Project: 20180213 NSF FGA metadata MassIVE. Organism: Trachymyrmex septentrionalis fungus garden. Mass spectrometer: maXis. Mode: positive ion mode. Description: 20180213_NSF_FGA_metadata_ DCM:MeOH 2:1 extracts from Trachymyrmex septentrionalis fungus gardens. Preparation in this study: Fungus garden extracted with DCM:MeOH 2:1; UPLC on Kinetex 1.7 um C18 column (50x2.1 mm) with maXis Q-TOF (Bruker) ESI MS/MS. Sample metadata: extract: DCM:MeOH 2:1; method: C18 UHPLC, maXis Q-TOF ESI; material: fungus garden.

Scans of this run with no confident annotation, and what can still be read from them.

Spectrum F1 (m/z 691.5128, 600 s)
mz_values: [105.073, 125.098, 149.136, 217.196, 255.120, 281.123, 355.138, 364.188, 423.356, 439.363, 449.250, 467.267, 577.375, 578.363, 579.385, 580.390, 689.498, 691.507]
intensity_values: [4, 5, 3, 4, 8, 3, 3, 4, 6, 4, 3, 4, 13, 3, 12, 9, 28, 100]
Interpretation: Tentative composition C39H72NaO8+. This ion alone may not settle the call.

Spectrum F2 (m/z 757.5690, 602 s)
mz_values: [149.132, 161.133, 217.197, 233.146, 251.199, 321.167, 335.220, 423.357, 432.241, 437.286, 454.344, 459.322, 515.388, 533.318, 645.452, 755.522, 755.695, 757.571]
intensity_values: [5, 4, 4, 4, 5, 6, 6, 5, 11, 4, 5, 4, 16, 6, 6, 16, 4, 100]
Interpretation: Small ions: 161.133 C12H17+, 149.132 C11H17+.

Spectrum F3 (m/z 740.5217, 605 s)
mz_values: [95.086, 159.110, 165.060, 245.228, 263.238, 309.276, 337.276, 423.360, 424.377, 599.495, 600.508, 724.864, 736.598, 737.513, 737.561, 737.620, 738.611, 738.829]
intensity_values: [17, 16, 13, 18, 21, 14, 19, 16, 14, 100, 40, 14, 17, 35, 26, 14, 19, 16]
label: ["C7H11+", null, null, "C18H29+", "C18H31O+", "C20H37O2+", null, null, "C26H50NO3+", null, "C35H71NO4P+", null, null, null, null, null, null, null]
Interpretation: Likely the lipid PE 36:4 (C41H74NO8P, [M+H]+).

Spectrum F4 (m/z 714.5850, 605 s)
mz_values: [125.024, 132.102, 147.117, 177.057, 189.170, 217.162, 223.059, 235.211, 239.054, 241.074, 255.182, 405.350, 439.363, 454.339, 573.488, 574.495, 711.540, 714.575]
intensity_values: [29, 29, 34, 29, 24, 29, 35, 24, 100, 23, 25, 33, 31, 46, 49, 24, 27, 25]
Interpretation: Small ions: 147.117 C11H15+, 132.102 C6H14NO2+.

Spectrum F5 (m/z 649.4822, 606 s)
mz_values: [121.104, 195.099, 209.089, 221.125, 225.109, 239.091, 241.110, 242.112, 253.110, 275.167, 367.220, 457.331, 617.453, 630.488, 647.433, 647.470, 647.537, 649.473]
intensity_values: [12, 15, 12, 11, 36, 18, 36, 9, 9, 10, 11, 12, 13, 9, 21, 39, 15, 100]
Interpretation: Tentative composition C40H66NaO5+. This scan alone may not settle the call.

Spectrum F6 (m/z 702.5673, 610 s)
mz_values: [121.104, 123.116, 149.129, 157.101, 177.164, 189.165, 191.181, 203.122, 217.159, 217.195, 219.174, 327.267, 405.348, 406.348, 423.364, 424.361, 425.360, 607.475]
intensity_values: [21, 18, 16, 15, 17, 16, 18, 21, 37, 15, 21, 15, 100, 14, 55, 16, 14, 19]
label: [null, "C9H15+", null, "C12H13+", "C13H21+", null, null, null, "C15H21O+", "C16H25+", "C15H23O+", "C23H35O+", null, null, "C30H47O+", null, "C26H49O4+", "C40H63O4+ loss of C3H13NO2"]
Interpretation: Tentative composition C43H76NO6+.

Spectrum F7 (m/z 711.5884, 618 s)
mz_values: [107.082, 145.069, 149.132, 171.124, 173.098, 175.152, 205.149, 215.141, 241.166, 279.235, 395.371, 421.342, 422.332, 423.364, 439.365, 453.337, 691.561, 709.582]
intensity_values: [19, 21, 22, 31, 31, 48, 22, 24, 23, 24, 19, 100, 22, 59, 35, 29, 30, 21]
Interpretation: No annotation.

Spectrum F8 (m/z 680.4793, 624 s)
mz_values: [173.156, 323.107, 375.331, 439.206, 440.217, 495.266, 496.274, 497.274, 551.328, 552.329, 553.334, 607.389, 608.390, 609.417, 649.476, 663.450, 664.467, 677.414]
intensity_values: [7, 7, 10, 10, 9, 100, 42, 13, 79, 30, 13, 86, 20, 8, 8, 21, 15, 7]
label: [null, null, null, null, null, "C30H40O4P+", null, null, "C34H48O4P+", null, null, "C38H56O4P+ loss of C4H11N", null, null, null, "C42H64O4P+ loss of NH3", null, null]
Interpretation: [M+NH4]+ of C42H63O4P, probably Tris(2,4-di-tert-butylphenyl)phosphate, CC(C)(C)c1ccc(OP(=O)(Oc2ccc(C(C)(C)C)cc2C(C)(C)C)Oc2ccc(C(C)(C)C)cc2C(C)(C)C)c(C(C)(C)C)c1.
Structure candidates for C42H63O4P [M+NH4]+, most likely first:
Tris(2,4-di-tert-butylphenyl)phosphate, CC(C)(C)c1ccc(OP(=O)(Oc2ccc(C(C)(C)C)cc2C(C)(C)C)Oc2ccc(C(C)(C)C)cc2C(C)(C)C)c(C(C)(C)C)c1: 0.70
something else: 0.30

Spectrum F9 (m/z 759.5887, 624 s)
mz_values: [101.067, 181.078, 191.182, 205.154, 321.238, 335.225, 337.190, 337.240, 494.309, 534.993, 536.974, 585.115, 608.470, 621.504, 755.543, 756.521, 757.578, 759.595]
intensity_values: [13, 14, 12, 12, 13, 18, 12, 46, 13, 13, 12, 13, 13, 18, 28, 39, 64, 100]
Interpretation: No annotation.

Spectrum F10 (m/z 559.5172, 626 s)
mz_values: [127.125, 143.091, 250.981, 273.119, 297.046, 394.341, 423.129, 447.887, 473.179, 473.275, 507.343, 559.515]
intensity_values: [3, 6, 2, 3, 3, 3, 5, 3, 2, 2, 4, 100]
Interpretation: Composition C34H68N2NaO2+; not identified further. This ion alone may not settle the call.

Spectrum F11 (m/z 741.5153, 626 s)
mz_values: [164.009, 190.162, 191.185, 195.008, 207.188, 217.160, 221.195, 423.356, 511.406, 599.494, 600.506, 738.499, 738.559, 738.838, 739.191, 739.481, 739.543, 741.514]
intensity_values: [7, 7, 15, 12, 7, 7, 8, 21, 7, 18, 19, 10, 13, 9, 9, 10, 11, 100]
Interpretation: Tentative composition C39H76NNaO8P+. What was isolated is the M+1 isotope of that ion.

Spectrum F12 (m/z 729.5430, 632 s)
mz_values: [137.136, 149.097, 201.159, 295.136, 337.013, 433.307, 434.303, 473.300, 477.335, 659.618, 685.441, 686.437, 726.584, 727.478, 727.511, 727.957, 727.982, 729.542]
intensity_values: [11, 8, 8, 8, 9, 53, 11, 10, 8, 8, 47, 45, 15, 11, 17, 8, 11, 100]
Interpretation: Small ions: 149.097 C10H13O+.

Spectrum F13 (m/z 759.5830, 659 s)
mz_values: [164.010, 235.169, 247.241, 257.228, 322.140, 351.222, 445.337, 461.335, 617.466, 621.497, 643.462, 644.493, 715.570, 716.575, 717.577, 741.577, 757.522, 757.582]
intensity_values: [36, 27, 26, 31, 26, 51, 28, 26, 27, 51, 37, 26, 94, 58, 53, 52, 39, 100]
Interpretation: Neutral losses: HNCO to 716.575.

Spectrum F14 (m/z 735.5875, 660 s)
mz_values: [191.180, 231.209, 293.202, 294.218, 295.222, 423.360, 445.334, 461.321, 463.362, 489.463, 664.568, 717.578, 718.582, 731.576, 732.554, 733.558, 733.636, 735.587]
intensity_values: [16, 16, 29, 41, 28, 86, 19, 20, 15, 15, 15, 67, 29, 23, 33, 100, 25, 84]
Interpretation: Neutral losses: H2O to 717.578.

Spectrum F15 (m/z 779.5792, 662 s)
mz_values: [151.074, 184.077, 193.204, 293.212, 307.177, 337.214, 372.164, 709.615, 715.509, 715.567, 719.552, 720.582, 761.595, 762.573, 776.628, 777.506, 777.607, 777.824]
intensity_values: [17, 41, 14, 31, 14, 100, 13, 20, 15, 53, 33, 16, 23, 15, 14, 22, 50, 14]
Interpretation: Neutral losses: CH2O2 + H2O to 715.567.

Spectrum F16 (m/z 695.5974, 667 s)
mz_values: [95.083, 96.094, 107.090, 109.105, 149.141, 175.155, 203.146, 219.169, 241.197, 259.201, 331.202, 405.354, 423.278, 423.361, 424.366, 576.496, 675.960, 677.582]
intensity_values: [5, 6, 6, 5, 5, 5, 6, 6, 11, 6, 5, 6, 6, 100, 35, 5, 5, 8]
label: [null, null, null, null, null, null, null, null, null, null, null, "C30H45+", null, "C30H47O+", null, null, null, "C46H77O3+ loss of H2O"]
Interpretation: Tentative composition C46H79O4+.

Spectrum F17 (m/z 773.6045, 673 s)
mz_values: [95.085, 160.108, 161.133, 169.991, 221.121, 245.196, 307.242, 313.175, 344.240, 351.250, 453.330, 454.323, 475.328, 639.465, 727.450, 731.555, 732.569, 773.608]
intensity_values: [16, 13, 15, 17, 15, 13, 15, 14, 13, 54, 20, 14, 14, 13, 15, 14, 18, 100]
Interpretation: Neutral losses: C3H6 to 731.555. Small ions: 161.133 C12H17+.

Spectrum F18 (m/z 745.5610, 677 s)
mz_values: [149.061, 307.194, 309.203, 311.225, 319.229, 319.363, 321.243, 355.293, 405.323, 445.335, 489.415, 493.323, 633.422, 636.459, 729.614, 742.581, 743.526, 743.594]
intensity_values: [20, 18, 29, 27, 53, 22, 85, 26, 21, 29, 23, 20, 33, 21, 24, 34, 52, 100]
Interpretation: Tentative composition C45H77O8+. This scan alone may not settle the call.

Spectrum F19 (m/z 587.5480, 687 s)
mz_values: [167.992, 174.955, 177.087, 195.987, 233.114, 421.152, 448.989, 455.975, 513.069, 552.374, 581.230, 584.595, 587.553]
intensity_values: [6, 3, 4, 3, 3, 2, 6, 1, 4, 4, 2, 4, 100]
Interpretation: Composition C36H72N2NaO2+; not identified further. This ion alone may not settle the call.

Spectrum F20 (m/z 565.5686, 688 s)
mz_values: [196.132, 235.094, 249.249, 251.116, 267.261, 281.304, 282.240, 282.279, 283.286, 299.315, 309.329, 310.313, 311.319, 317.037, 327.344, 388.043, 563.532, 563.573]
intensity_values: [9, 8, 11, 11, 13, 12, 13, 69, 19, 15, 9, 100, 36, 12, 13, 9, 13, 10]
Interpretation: Composition C36H73N2O2+; not identified further. This scan alone may not settle the call.

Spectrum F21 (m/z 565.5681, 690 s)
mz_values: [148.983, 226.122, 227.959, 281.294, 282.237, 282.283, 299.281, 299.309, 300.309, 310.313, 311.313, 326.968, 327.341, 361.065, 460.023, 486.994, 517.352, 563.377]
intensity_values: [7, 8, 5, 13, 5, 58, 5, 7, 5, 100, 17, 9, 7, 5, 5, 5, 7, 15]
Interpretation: Composition C36H73N2O2+; not identified further. This scan alone may not settle the call.

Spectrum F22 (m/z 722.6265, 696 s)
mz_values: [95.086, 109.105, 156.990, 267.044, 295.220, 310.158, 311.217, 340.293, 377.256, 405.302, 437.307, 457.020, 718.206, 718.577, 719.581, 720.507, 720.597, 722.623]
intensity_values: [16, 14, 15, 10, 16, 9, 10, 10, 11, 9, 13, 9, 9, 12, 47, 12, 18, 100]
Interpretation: Composition C42H85NNaO6+; not identified further. This ion alone may not settle the call.

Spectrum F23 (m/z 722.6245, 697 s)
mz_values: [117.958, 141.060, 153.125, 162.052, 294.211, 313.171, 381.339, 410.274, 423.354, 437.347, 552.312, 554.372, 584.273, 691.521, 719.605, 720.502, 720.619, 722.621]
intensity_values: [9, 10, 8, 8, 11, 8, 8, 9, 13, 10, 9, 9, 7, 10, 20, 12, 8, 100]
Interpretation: Tentative composition C42H85NNaO6+. This ion alone may not settle the call.

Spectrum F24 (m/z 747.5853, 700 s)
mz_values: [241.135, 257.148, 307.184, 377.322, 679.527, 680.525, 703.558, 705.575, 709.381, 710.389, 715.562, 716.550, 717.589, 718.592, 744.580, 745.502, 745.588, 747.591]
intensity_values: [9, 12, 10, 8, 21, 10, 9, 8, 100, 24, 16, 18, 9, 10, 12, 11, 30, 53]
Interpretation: Neutral losses: CH4O to 715.562, C5H8 to 679.527.

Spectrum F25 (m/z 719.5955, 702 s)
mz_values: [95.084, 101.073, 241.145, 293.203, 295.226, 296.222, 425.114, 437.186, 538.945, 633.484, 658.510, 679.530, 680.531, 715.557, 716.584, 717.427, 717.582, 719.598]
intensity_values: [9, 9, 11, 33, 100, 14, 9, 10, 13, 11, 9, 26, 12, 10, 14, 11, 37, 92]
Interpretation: Tentative formulas, best first: C43H79N2O6+ (56% of fragment height).
